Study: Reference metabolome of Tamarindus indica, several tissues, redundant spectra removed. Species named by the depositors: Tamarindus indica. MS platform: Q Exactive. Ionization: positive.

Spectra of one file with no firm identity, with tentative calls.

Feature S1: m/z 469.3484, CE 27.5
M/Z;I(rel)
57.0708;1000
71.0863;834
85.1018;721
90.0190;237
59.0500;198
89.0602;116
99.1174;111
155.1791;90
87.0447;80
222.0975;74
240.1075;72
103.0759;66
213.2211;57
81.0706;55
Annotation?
By mass alone: 103.0759 C5H11O2+, 99.1174 C7H15+, 89.0602 C4H9O2+. No formula scored well. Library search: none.

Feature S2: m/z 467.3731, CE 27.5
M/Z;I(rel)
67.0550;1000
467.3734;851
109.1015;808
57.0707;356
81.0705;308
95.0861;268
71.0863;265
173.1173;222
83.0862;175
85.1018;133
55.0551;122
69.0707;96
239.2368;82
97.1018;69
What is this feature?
Tentative composition C28H51O5+. Estimated probability 0.81.
Peaks:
- 55.0551 C4H7+
- 57.0707 C4H9+
- 67.0550 C5H7+
- 69.0707 C5H9+
- 71.0863 C5H11+
- 81.0705 C6H9+
- 83.0862 C6H11+
- 85.1018 C6H13+
- 95.0861 C7H11+
- 97.1018 C7H13+
- 109.1015 C8H13+
- 173.1173 C9H17O3+
- 239.2368 C16H31O+
- 467.3734 C28H51O5+ precursor

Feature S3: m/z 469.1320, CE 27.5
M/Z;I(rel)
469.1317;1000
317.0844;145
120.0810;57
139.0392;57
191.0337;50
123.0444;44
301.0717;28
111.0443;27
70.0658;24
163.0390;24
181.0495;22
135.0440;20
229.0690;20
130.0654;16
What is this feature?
By mass alone: 139.0392 C7H7O3+, 130.0654 C9H8N+, 123.0444 C7H7O2+, 120.0810 C8H10N+, 111.0443 C6H7O2+. Commonly read as 120.0810 (phenylalanine immonium), though other structures fit. No formula scored well. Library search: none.

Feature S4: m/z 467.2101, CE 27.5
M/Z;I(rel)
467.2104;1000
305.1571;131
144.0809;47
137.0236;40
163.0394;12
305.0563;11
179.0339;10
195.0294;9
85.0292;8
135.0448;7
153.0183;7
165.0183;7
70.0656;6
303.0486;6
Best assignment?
Precursor loses C6H10O5 to 305.1571. By mass alone: 144.0809 C10H10N+. No formula scored well. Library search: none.

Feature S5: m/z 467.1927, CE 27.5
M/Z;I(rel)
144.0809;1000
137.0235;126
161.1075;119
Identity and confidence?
By mass alone: 161.1075 C10H13N2+, 144.0809 C10H10N+. Candidate ion formulas, none certain: C24H27N4O6+ 0.42. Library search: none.

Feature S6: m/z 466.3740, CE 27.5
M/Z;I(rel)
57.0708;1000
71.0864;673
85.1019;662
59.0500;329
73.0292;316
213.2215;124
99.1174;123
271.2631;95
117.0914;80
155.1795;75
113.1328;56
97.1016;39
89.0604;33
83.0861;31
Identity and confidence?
C24H52NO7+; most likely C24H48O7 as [M+NH4]+. No structure assigned. Estimated probability 0.79.
Peaks:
- 57.0708 C4H9+
- 59.0500 C3H7O+
- 71.0864 C5H11+
- 73.0292 C3H5O2+
- 85.1019 C6H13+
- 99.1174 C7H15+
- 113.1328 C8H17+
- 117.0914 C6H13O2+
- 155.1795 C11H23+
- 213.2215 C14H29O+
- 271.2631 C17H35O2+

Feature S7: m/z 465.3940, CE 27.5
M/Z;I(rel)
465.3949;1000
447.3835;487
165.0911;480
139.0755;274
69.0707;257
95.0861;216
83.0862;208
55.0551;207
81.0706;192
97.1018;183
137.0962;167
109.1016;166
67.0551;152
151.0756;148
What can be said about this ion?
C29H53O4+; most likely C29H52O4 as [M+H]+. No structure assigned. Estimated probability 0.76.
Peaks:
- 55.0551 C4H7+
- 67.0551 C5H7+
- 69.0707 C5H9+
- 81.0706 C6H9+
- 83.0862 C6H11+
- 95.0861 C7H11+
- 97.1018 C7H13+
- 109.1016 C8H13+
- 137.0962 C9H13O+
- 139.0755 C8H11O2+
- 151.0756 C9H11O2+
- 165.0911 C10H13O2+
- 447.3835 C29H51O3+ (H2O lost)
- 465.3949 C29H53O4+ precursor
Possible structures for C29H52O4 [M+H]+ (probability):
- 11% CC1=C(C)C(O)(C(C)O)C2(CCC(C)(CCCC(C)CCCC(C)CCCC(C)C)O2)C1=O (in silico)
- 89% not listed

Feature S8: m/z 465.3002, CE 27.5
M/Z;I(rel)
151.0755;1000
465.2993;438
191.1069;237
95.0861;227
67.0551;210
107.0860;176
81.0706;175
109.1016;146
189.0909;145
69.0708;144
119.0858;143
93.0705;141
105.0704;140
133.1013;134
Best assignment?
Tentative composition C30H41O4+. Estimated probability 0.79.
Peaks:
- 67.0551 C5H7+
- 69.0708 C5H9+
- 81.0706 C6H9+
- 93.0705 C7H9+
- 95.0861 C7H11+
- 105.0704 C8H9+
- 107.0860 C8H11+
- 109.1016 C8H13+
- 119.0858 C9H11+
- 133.1013 C10H13+
- 151.0755 C9H11O2+
- 189.0909 C12H13O2+
- 191.1069 C12H15O2+
- 465.2993 C30H41O4+ precursor

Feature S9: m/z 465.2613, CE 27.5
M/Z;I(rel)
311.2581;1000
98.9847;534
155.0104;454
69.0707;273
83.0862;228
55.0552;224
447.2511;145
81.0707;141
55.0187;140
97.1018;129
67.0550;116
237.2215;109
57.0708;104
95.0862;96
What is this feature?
A weak lead: LPG 16:1, C22H43O9P, [M+H-H2O]+. Estimated probability 0.58.
Peaks:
- 55.0187 C3H3O+
- 55.0552 C4H7+
- 57.0708 C4H9+
- 67.0550 C5H7+
- 69.0707 C5H9+
- 81.0707 C6H9+
- 83.0862 C6H11+
- 95.0862 C7H11+
- 97.1018 C7H13+
- 98.9847 H4O4P+
- 155.0104 C3H8O5P+
- 237.2215 C16H29O+
- 311.2581 C19H35O3+
- 447.2511 C22H40O7P+ (H2O lost)

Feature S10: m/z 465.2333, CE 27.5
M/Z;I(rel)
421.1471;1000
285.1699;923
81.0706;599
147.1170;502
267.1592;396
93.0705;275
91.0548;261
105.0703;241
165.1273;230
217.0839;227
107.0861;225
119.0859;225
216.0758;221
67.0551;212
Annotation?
Precursor loses C6H12O6 to 285.1699. By mass alone: 165.1273 C11H17O+, 147.1170 C11H15+, 119.0859 C9H11+, 107.0861 C8H11+, 105.0703 C8H9+, 93.0705 C7H9+, 91.0548 C7H7+. Commonly read as 91.0548 (benzyl or tropylium), though other structures fit. No formula scored well. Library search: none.

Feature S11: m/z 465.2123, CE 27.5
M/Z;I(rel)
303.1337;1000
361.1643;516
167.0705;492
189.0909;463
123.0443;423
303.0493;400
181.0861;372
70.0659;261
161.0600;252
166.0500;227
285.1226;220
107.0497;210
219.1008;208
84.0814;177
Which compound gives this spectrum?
By mass alone: 167.0705 C9H11O3+, 123.0443 C7H7O2+, 107.0497 C7H7O+. No formula scored well. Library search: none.

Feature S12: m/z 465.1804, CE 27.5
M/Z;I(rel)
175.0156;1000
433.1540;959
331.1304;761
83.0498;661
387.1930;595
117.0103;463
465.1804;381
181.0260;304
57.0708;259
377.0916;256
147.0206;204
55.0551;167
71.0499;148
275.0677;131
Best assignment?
Precursor loses CH4O to 433.1540. Candidate ion formulas, none certain: C20H35O8P2+ 0.64. The first would be C20H34O8P2 as [M+H]+. Under C20H35O8P2+: main product ions: 433.1540 C19H31O7P2+, 377.0916 C15H23O7P2+, 181.0260 C5H10O5P+, 175.0156 C6H8O4P+, 147.0206 C5H8O3P+, 83.0498 C5H7O+, 71.0499 C4H7O+, 57.0708 C4H9+, 55.0551 C4H7+. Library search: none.

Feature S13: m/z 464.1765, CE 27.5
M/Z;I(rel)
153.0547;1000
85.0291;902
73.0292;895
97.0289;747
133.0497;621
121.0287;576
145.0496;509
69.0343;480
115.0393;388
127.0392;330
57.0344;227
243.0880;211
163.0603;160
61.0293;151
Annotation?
Tentatively Gaultherin, COC(=O)c1ccccc1OC1OC(COC2OCC(O)C(O)C2O)C(O)C(O)C1O or a related isomer (C19H26O12, [M+NH4]+). Likely class: Organooxygen compounds. Estimated probability 0.64.
Peaks:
- 57.0344 C3H5O+
- 61.0293 C2H5O2+
- 69.0343 C4H5O+
- 73.0292 C3H5O2+
- 85.0291 C4H5O2+
- 97.0289 C5H5O2+
- 115.0393 C5H7O3+
- 121.0287 C7H5O2+
- 127.0392 C6H7O3+
- 133.0497 C5H9O4+
- 145.0496 C6H9O4+
- 153.0547 C8H9O3+
- 163.0603 C6H11O5+
Possible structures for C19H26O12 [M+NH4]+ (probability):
- 64% Gaultherin, COC(=O)c1ccccc1OC1OC(COC2OCC(O)C(O)C2O)C(O)C(O)C1O
- 36% not listed

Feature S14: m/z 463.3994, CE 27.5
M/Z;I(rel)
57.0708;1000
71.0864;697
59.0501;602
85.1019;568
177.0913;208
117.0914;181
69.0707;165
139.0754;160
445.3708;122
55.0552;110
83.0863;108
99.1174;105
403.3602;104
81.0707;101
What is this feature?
By mass alone: 117.0914 C6H13O2+, 99.1174 C7H15+. No formula scored well. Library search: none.

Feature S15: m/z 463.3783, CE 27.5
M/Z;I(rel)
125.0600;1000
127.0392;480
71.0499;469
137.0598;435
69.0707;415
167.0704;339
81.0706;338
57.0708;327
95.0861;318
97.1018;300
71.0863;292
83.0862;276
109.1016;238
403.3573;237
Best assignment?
C29H51O4+; most likely C29H50O4 as [M+H]+. No structure assigned. Estimated probability 0.85.
Peaks:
- 57.0708 C4H9+
- 69.0707 C5H9+
- 71.0499 C4H7O+
- 71.0863 C5H11+
- 81.0706 C6H9+
- 83.0862 C6H11+
- 95.0861 C7H11+
- 97.1018 C7H13+
- 109.1016 C8H13+
- 125.0600 C7H9O2+
- 127.0392 C6H7O3+
- 137.0598 C8H9O2+
- 167.0704 C9H11O3+
- 403.3573 C27H47O2+ (C2H4O2 lost)
Possible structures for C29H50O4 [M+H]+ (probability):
- 25% Alpha-Tocospiro A, CC(=O)C1(O)C(C)=C(C)C(=O)C12CCC(C)(CCCC(C)CCCC(C)CCCC(C)C)O2
- 18% CC(=O)C12OC(C)(CCCC(C)CCCC(C)CCCC(C)C)CCC1(O)C(=O)C(C)=C2C
- 15% CC1=C(C)C(=O)C2(CCC(C)(O)CCCC(C)CCCC(C)CCCC(C)C)OC2(C)C1=O
- 42% not listed

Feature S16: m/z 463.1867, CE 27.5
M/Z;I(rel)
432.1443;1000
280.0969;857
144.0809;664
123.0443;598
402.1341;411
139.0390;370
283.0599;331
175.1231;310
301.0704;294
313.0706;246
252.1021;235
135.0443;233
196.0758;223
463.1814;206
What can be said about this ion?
Tentative composition C26H27N2O6+. Estimated probability 0.65.
Peaks:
- 123.0443 C7H7O2+
- 135.0443 C8H7O2+
- 139.0390 C7H7O3+
- 144.0809 C10H10N+
- 175.1231 C11H15N2+
- 196.0758 C13H10NO+
- 252.1021 C16H14NO2+
- 280.0969 C17H14NO3+
- 283.0599 C16H11O5+
- 301.0704 C16H13O6+
- 313.0706 C17H13O6+
- 402.1341 C24H20NO5+ (C2H7NO lost)
- 432.1443 C25H22NO6+ (CH5N lost)

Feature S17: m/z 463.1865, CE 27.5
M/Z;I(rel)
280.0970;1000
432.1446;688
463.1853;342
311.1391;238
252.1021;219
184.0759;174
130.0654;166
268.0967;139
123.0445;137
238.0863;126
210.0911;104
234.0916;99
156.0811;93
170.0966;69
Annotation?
C26H27N2O6+; most likely C26H26N2O6 as [M+H]+. No structure assigned. Estimated probability 0.78.
Peaks:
- 123.0445 C7H7O2+
- 130.0654 C9H8N+
- 156.0811 C11H10N+
- 170.0966 C12H12N+
- 184.0759 C12H10NO+
- 210.0911 C14H12NO+
- 234.0916 C16H12NO+
- 238.0863 C15H12NO2+
- 252.1021 C16H14NO2+
- 268.0967 C16H14NO3+
- 280.0970 C17H14NO3+
- 311.1391 C18H19N2O3+
- 432.1446 C25H22NO6+ (CH5N lost)
- 463.1853 C26H27N2O6+ precursor

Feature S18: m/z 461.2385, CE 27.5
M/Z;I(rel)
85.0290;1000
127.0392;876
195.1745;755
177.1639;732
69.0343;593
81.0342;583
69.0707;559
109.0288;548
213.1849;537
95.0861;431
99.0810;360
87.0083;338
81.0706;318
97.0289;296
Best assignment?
By mass alone: 127.0392 C6H7O3+, 109.0288 C6H5O2+, 99.0810 C6H11O+, 97.0289 C5H5O2+, 95.0861 C7H11+, 87.0083 C3H3O3+. No formula scored well. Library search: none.

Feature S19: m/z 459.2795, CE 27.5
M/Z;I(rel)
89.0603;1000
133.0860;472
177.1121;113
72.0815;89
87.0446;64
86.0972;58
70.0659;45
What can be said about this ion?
Likely decaethylene glycol, OCCOCCOCCOCCOCCOCCOCCOCCOCCOCCO (C20H42O11, [M+H]+). Likely class: Organooxygen compounds. Estimated probability 0.90.
Peaks:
- 87.0446 C4H7O2+
- 89.0603 C4H9O2+ (piece *CCOCCO)
- 133.0860 C6H13O3+ (piece *CCOCCOCCO)
- 177.1121 C8H17O4+ (piece *CCOCCOCCOCCO)
Possible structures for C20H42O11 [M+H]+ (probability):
- 90% decaethylene glycol, OCCOCCOCCOCCOCCOCCOCCOCCOCCOCCO
- 10% not listed

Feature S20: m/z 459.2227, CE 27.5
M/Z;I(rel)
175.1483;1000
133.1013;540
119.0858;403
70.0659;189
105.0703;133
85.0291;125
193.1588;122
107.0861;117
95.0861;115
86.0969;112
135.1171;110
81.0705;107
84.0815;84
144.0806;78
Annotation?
Precursor loses C12H20O10 to 135.1171. By mass alone: 144.0806 C10H10N+, 135.1171 C10H15+, 133.1013 C10H13+, 119.0858 C9H11+, 107.0861 C8H11+, 105.0703 C8H9+, 95.0861 C7H11+, 86.0969 C5H12N+. No formula scored well. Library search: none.

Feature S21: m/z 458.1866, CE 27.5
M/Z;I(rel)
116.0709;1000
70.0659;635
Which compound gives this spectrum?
Tentative composition C17H32NO13+. Estimated probability 0.83.
Peaks:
- 70.0659 C4H8N+
- 116.0709 C5H10NO2+
Possible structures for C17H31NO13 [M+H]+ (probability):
- 43% CC(C)(OCC1OC(OC2OC(CO)C(O)C(O)C2O)C(O)C(O)C1O)C(N)C(=O)O
- 57% not listed

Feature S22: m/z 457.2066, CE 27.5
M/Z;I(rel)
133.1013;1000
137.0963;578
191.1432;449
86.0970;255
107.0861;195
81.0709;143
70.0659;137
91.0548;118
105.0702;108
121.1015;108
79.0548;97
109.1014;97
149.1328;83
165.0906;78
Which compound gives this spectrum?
Precursor loses C12H20O10 to 133.1013. By mass alone: 149.1328 C11H17+, 137.0963 C9H13O+, 133.1013 C10H13+, 121.1015 C9H13+, 109.1014 C8H13+, 107.0861 C8H11+, 105.0702 C8H9+, 91.0548 C7H7+, 86.0970 C5H12N+. Commonly read as 86.0970 (leucine or isoleucine immonium), though other structures fit. No formula scored well. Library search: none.

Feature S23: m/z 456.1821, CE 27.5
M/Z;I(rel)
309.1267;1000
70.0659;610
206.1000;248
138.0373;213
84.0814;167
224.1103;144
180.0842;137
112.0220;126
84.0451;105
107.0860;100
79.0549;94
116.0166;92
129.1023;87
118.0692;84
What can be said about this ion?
By mass alone: 129.1023 C6H13N2O+, 107.0860 C8H11+. No formula scored well. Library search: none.

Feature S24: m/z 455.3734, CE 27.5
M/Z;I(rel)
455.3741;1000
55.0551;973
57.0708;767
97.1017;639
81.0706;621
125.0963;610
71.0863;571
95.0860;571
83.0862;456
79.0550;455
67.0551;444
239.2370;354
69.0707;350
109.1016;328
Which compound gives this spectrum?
Tentative composition C27H51O5+. Likely class: Glycerolipids. Estimated probability 0.88.
Peaks:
- 55.0551 C4H7+
- 57.0708 C4H9+
- 67.0551 C5H7+
- 69.0707 C5H9+
- 71.0863 C5H11+
- 79.0550 C6H7+
- 81.0706 C6H9+
- 83.0862 C6H11+
- 95.0860 C7H11+
- 97.1017 C7H13+
- 109.1016 C8H13+
- 125.0963 C8H13O+
- 239.2370 C16H31O+
- 455.3741 C27H51O5+ precursor

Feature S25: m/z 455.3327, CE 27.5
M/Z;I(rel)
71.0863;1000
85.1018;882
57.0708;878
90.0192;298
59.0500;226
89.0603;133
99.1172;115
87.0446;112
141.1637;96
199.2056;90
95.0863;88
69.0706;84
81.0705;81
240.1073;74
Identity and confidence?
By mass alone: 141.1637 C10H21+, 99.1172 C7H15+, 87.0446 C4H7O2+. No formula scored well. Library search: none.

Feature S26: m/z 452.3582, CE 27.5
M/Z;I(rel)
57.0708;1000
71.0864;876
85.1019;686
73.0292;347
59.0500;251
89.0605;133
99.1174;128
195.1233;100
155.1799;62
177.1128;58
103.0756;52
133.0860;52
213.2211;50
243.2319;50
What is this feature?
C23H50NO7+; most likely C23H46O7 as [M+NH4]+. No structure assigned. Estimated probability 0.89.
Peaks:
- 57.0708 C4H9+
- 59.0500 C3H7O+
- 71.0864 C5H11+
- 73.0292 C3H5O2+
- 85.1019 C6H13+
- 89.0605 C4H9O2+
- 99.1174 C7H15+
- 103.0756 C5H11O2+
- 133.0860 C6H13O3+
- 155.1799 C11H23+
- 177.1128 C8H17O4+
- 195.1233 C8H19O5+
- 213.2211 C14H29O+
- 243.2319 C15H31O2+

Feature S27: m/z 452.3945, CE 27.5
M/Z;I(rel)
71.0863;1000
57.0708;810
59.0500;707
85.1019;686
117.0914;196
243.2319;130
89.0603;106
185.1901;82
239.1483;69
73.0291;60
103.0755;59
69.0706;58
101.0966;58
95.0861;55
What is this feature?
Tentatively CCCCCCCCCCCCCCOCCOCCOCCOCCOCCO or a related isomer (C24H50O6, [M+NH4]+). Likely class: Organooxygen compounds. Estimated probability 0.51.
Peaks:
- 57.0708 C4H9+
- 59.0500 C3H7O+
- 69.0706 C5H9+
- 71.0863 C5H11+
- 73.0291 C3H5O2+
- 85.1019 C6H13+
- 95.0861 C7H11+
- 101.0966 C6H13O+
- 103.0755 C5H11O2+
- 117.0914 C6H13O2+
- 185.1901 C12H25O+
- 239.1483 C10H23O6+
- 243.2319 C15H31O2+
Possible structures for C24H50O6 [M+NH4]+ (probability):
- 35% CCCCCCCCCCCCCCOCCOCCOCCOCCOCCO
- 65% not listed

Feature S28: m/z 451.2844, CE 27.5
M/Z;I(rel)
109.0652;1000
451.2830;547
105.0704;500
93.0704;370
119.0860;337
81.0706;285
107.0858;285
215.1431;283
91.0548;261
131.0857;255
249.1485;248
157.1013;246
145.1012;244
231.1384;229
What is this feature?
Tentative composition C29H39O4+. Estimated probability 0.70.
Peaks:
- 81.0706 C6H9+
- 91.0548 C7H7+
- 93.0704 C7H9+
- 105.0704 C8H9+
- 107.0858 C8H11+
- 109.0652 C7H9O+
- 119.0860 C9H11+
- 131.0857 C10H11+
- 145.1012 C11H13+
- 157.1013 C12H13+
- 215.1431 C15H19O+
- 231.1384 C15H19O2+
- 249.1485 C15H21O3+
- 451.2830 C29H39O4+ precursor

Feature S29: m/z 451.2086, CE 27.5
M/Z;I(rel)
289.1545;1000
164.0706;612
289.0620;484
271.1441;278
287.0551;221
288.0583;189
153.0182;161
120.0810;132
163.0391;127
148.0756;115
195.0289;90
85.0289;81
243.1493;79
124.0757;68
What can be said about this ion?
By mass alone: 153.0182 C7H5O4+, 148.0756 C9H10NO+, 124.0757 C7H10NO+, 120.0810 C8H10N+, 85.0289 C4H5O2+. No formula scored well. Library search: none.
